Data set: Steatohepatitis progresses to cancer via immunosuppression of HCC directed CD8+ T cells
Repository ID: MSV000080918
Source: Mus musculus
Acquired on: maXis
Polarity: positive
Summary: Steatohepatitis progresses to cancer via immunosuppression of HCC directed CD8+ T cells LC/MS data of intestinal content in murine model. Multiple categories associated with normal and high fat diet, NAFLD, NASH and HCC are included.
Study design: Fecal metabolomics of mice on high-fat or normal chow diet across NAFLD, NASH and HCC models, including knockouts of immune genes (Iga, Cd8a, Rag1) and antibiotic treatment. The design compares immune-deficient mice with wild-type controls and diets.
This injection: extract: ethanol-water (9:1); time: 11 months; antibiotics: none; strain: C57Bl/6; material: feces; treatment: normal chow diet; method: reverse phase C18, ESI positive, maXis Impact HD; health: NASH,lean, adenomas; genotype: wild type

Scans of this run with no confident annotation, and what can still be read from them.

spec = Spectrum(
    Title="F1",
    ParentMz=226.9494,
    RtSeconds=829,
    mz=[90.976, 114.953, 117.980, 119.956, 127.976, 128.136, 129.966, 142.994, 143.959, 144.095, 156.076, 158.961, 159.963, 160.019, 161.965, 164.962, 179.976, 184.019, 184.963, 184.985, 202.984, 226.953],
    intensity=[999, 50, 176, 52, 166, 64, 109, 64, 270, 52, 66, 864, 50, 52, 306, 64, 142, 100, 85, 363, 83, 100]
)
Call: Likely inorganic or metal-containing ion.

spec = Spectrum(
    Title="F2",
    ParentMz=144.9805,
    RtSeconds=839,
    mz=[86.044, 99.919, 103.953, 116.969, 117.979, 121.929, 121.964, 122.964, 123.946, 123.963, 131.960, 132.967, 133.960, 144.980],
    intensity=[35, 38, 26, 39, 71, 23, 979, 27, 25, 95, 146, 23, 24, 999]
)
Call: Likely inorganic or metal-containing ion.

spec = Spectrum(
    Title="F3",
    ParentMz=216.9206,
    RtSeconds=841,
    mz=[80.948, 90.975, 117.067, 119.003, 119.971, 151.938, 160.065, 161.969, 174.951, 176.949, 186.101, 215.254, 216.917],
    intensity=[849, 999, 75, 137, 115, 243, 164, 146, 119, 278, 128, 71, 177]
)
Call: Probably not a sample metabolite as such: salt cluster ion, C2H2O4ClNa4+. This scan alone may not settle the call.

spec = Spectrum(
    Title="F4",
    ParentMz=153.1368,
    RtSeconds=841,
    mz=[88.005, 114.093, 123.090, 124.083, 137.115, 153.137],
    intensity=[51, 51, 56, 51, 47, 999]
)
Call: Best ion formula, uncertain: C9H17N2+. This scan alone may not settle the call.

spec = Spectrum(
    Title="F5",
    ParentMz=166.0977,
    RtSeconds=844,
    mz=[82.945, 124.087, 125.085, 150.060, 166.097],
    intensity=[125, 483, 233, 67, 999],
    label=["", "C6H10N3+ (C2H2O lost)", "", "", "C8H12N3O+ precursor"]
)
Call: Best ion formula, uncertain: C8H12N3O+. This scan alone may not settle the call.
Ranked candidates for C8H11N3O [M+H]+: 0.06 N-(2,5-dimethylpyrimidin-4-yl)acetamide, CC(=O)Nc1nc(C)ncc1C (in silico); 0.03 CC(=O)Nc1cnc(C)nc1C (in silico); 0.03 CC(=O)Nc1nc(C)cnc1C (in silico); 0.88 other

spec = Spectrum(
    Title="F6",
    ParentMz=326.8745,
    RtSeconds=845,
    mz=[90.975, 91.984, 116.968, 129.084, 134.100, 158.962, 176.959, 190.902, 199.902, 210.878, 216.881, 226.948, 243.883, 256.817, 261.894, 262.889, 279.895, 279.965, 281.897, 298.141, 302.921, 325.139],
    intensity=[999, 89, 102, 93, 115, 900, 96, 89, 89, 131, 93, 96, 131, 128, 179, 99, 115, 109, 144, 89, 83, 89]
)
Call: Likely inorganic or metal-containing ion. This scan alone may not settle the call.

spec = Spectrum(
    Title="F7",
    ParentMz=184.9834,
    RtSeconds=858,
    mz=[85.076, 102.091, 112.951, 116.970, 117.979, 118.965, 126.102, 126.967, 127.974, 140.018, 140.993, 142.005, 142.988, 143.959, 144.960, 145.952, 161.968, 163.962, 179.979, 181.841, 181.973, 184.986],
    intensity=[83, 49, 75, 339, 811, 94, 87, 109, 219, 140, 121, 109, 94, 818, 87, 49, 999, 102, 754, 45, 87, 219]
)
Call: Likely inorganic or metal-containing ion.

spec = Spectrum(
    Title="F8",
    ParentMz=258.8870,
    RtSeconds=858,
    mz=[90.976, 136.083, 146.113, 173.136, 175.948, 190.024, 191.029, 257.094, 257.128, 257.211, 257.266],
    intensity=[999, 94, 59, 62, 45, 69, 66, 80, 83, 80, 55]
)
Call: Probably not a sample metabolite as such: salt cluster ion, CH5O4Cl2Na3K+. This scan alone may not settle the call.
